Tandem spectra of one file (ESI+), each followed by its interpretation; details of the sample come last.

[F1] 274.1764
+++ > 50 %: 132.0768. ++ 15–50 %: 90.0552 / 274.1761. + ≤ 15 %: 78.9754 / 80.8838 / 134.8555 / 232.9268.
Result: Fragments with one fitting formula: 90.0552 C3H8NO2+. Formula candidates: C12H24N3O4+ 0.21. RT = 2.1 min

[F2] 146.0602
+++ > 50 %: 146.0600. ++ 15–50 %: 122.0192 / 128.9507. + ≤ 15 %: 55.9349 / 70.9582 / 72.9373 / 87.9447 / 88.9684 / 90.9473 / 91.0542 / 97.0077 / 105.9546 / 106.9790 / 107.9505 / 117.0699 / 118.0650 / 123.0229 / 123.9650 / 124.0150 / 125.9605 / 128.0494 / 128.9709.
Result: The ion is C9H8NO+. RT = 2.4 min

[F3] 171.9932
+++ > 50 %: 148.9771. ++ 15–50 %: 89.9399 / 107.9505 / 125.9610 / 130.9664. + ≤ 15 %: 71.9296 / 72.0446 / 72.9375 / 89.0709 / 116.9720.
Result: Reads as inorganic or metal-containing ion. RT = 2.1 min

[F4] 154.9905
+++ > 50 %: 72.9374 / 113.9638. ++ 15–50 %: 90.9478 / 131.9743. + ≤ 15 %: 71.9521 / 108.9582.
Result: Reads as inorganic or metal-containing ion. RT = 2.2 min

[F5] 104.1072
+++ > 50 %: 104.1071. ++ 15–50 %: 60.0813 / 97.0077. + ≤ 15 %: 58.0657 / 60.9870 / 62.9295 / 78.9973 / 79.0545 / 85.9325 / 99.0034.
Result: The ion is C5H14NO+. RT = 2.3 min

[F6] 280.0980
+++ > 50 %: 280.0978 [C12H19NNaO3S+ (precursor)]. ++ 15–50 %: 124.0868 / 156.0119 [C6H6NO2S+] / 176.1443 [C12H18N+] / 204.0434. + ≤ 15 %: 67.9298 / 90.9209 / 108.0447 [C6H6NO+] / 114.9812 / 130.9778 [C2H4NaO3S+] / 205.0474.
Result: Ion formula probably C12H19NNaO3S+. This scan alone may not settle the call. RT = 2.4 min

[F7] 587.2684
+++ > 50 %: 70.0654 [C4H8N+] / 244.1294 [C10H18N3O4+]. ++ 15–50 %: 86.0963 [C5H12N+]. + ≤ 15 %: 71.0655 / 155.0808 [C7H11N2O2+].
Result: Ion formula probably C24H39N6O11+. RT = 2.3 min

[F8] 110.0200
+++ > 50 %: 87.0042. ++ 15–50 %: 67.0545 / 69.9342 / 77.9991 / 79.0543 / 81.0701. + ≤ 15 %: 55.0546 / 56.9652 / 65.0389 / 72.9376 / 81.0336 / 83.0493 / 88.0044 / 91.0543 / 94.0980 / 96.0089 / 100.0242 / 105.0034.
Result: Not annotated. RT = 2.4 min

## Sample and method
Organism or sample type: Mus musculus
MS platform: Q Exactive
Extract: methanol-water (1:1)
Sex: female
Method: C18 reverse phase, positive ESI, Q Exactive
Material: kidney
Data set: ABX 3D Mouse Plates 17-21
